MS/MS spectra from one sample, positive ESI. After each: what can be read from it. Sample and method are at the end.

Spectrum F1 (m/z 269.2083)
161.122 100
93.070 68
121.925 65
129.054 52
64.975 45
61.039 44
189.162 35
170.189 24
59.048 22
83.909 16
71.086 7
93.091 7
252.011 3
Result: Low-mass fragments fit 71.086 C5H11+. Formula: undetermined. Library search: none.

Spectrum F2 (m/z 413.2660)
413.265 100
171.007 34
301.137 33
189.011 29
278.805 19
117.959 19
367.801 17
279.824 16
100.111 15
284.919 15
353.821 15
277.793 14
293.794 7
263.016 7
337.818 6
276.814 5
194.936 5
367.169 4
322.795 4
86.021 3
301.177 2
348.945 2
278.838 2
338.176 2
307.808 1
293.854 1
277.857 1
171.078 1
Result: Composition C24H38NaO4+; not identified further. Much of the strong signal is not assigned to this ion.

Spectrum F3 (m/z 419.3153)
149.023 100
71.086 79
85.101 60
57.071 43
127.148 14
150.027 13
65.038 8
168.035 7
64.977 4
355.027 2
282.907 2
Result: Tentative formulas, best first: C26H43O4+ (score 0.74, explains 57%). Top candidate: [M+H]+ of C26H42O4. Under C26H43O4+: main product ions: 149.023 C8H5O3+, 127.148 C9H19+, 85.101 C6H13+, 71.086 C5H11+, 65.038 C5H5+, 57.071 C4H9+. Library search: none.

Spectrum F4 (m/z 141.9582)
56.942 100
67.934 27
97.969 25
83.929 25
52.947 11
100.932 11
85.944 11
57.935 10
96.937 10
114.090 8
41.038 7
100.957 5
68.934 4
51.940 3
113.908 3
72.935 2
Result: Likely inorganic or metal-containing ion. (p = 0.80).

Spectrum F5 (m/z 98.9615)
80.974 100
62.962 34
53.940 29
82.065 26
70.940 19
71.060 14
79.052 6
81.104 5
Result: Likely inorganic or metal-containing ion. (p = 0.80).

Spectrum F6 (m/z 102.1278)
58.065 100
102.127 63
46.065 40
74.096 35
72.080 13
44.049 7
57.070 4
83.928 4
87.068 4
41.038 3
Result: [M+H]+ of C6H15N, probably Triethylamine, CCN(CC)CC. Class: Organonitrogen compounds. (p = 0.80).
Fragment ions: 102.127 C6H16N+ (precursor) | 74.096 C4H12N+ (C2H4 lost) | 72.080 C4H10N+ (C2H6 lost) | 58.065 C3H8N+ (C3H8 lost) | 57.070 C4H9+ (C2H7N lost) | 46.065 C2H8N+ (C4H8 lost) | 44.049 C2H6N+ (C4H10 lost)
Structure candidates for C6H15N [M+H]+, most likely first: Triethylamine, CCN(CC)CC 80% | something else 20%

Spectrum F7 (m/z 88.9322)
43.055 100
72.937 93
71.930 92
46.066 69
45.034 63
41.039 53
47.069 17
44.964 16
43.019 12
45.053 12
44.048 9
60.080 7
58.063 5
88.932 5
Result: Likely iron adduct ion: FeHO2+. (p = 0.97).

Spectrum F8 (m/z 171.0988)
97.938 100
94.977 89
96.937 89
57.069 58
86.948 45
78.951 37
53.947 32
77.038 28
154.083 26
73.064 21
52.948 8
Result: Low-mass fragments fit 57.069 C4H9+. Formula: undetermined. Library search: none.

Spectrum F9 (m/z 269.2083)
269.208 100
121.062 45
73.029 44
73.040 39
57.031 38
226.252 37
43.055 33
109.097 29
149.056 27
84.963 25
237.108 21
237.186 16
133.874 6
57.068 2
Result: Formula: undetermined. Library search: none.

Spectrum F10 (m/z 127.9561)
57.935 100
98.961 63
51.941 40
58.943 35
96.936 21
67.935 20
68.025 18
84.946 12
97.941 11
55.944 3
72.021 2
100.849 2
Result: Likely inorganic or metal-containing ion. (p = 0.80).

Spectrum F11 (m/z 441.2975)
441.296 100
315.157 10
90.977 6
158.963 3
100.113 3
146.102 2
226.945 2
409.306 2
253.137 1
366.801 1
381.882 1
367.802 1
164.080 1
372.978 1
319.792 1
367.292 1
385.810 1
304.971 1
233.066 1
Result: Tentative composition C26H42NaO4+. The call may need more than this one scan.

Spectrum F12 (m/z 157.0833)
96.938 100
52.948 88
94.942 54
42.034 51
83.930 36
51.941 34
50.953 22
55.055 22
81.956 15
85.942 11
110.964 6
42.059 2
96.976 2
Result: Likely inorganic or metal-containing ion. (p = 0.80).

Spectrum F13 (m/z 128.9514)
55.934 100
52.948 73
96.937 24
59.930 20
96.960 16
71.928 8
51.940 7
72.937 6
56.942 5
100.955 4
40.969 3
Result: Likely inorganic or metal-containing ion. (p = 0.80).

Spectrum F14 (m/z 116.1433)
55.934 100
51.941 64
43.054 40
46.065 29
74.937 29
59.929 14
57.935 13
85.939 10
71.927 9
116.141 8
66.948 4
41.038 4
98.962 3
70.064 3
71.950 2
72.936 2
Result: Likely formula C7H17N ([M+H]+, ion C7H18N+). Much of the strong signal is not assigned to this ion.

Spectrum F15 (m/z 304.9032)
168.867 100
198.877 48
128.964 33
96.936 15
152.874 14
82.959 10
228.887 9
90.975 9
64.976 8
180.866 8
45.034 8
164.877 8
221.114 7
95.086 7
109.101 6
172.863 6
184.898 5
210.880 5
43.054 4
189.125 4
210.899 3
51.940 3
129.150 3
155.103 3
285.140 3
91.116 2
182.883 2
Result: Likely inorganic or metal-containing ion. (p = 0.80).

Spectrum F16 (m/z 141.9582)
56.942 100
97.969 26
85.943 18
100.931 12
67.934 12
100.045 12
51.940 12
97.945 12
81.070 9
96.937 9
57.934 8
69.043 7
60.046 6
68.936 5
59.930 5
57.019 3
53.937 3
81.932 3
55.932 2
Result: Likely inorganic or metal-containing ion. (p = 0.80).

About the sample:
Sample origin: Homo sapiens
Acquired on: 6545 Q-TOF LC/MS
Data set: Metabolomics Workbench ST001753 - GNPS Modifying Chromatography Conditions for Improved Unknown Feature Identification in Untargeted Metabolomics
Keywords: GNPS
Repository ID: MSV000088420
